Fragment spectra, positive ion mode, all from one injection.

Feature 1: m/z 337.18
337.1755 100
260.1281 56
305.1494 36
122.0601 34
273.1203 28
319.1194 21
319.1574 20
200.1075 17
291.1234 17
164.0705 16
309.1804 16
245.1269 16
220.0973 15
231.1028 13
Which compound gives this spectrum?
Reads as calcium adduct ion (CaC16H29N2O3+). Eluted at 293 s.

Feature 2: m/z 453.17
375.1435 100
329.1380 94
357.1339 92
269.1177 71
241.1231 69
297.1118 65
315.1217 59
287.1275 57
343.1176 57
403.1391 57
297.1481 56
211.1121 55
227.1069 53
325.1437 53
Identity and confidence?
Likely metal adduct ion. Eluted at 369 s.

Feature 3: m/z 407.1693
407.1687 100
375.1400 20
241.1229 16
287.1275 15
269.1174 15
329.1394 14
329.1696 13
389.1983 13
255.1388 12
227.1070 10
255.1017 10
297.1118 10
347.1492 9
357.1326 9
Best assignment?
No confident formula. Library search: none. Eluted at 473 s.

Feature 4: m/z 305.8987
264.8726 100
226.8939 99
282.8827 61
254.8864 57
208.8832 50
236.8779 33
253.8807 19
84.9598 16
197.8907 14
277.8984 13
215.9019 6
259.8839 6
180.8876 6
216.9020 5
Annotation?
Likely inorganic or metal-containing ion. Eluted at 790 s.

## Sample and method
Source given for the study: environmental samples
MS platform: Q Exactive
Preparation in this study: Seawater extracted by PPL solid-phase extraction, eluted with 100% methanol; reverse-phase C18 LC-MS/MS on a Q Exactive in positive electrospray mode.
Latitude and longitude as deposited: 34.85 N, 121.58 W
Material: seawater dissolved organic matter
Method: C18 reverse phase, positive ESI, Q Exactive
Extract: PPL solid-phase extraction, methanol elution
Dataset: Marine Environmental Metabolomics CCE 2017
